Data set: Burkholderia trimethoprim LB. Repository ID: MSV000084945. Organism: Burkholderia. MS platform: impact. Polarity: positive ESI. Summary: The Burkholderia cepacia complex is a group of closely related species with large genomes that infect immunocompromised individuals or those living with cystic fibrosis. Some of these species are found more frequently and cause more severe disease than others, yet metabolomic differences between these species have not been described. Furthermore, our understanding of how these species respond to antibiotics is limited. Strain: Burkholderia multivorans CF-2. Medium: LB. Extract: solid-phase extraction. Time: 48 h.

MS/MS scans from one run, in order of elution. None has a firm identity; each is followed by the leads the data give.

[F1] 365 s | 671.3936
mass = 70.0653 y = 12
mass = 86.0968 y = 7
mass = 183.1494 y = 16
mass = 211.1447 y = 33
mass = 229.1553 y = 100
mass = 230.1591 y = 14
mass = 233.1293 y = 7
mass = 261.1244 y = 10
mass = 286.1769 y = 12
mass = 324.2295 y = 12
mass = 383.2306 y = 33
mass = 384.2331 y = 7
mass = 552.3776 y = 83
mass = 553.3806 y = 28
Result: By mass alone: 86.0968 C5H12N+, 70.0653 C4H8N+.

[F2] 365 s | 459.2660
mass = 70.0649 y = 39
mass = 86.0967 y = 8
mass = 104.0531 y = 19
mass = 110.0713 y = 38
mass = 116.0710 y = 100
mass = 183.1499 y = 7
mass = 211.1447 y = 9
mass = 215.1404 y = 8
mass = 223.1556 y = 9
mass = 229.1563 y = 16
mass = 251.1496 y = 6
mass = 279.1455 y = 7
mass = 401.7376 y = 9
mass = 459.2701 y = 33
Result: By mass alone: 116.0710 C5H10NO2+, 110.0713 C5H8N3+, 86.0967 C5H12N+, 70.0649 C4H8N+. Possible markers: 110.0713 (histidine immonium), 70.0649 (proline immonium).

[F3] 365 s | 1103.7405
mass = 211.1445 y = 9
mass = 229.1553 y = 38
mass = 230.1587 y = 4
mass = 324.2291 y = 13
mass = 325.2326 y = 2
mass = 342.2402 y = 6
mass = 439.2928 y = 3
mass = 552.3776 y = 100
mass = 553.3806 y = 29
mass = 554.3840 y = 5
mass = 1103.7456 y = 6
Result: The ion is C56H99N10O12+. Much of the strong signal is not assigned to this ion.

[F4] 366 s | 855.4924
mass = 70.0652 y = 24 id = C4H8N+
mass = 183.1493 y = 17
mass = 197.1290 y = 14 id = C10H17N2O2+
mass = 211.1448 y = 40
mass = 229.1557 y = 100
mass = 230.1588 y = 14
mass = 263.1401 y = 36
mass = 298.1776 y = 43 id = C15H20N7+
mass = 360.1934 y = 85 id = C20H22N7+
mass = 361.1959 y = 20
mass = 397.2466 y = 41
mass = 552.3781 y = 89
mass = 553.3799 y = 27
mass = 855.4993 y = 88 id = precursor
Result: Ion C43H67N8O10+, likely [M+H]+ of C43H66N8O10; structure open. Class: Polypeptides.
Structure candidates for C43H66N8O10 [M+H]+, most likely first: CC(C)C(NC(=O)C(NC(=O)C1CCCN1C(=O)C(N)C(C)O)C(C)C)C(=O)NC(C(=O)N1CCCC1C(=O)N1CCCC1C(=O)NC(Cc1ccccc1)C(=O)O)C(C)C, p=0.46; other, p=0.54

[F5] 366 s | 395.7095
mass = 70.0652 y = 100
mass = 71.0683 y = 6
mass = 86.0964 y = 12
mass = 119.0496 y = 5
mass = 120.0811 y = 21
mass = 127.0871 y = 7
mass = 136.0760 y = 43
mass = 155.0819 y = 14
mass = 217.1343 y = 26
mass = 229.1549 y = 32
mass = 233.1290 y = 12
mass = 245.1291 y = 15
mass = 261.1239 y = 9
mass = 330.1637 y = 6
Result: By mass alone: 155.0819 C7H11N2O2+, 136.0760 C8H10NO+, 127.0871 C6H11N2O+, 86.0964 C5H12N+, 70.0652 C4H8N+. Possible markers: 136.0760 (tyrosine immonium), 70.0652 (proline immonium).

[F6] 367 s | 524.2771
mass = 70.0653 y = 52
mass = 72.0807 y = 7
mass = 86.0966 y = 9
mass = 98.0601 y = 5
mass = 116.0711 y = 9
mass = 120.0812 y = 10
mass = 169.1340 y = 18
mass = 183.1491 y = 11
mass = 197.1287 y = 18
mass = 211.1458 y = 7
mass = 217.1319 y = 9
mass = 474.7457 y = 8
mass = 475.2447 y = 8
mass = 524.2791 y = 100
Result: By mass alone: 169.1340 C9H17N2O+, 98.0601 C5H8NO+, 86.0966 C5H12N+, 72.0807 C4H10N+, 70.0653 C4H8N+. Possible markers: 86.0966 (leucine or isoleucine immonium), 70.0653 (proline immonium).

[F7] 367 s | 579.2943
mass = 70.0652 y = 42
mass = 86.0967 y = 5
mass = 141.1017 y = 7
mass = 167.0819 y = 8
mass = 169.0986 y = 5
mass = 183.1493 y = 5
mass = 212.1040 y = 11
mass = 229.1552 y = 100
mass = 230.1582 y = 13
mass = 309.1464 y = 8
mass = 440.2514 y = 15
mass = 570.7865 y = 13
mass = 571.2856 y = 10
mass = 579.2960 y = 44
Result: By mass alone: 86.0967 C5H12N+, 70.0652 C4H8N+. Possible markers: 70.0652 (proline immonium).

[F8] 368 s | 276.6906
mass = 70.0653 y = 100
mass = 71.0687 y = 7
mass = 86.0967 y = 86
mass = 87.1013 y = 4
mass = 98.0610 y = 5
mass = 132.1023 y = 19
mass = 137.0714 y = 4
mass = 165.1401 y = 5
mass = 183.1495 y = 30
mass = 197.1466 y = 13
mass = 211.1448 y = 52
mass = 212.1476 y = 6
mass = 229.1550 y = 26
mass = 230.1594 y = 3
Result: By mass alone: 70.0653 C4H8N+. Possible markers: 70.0653 (proline immonium).
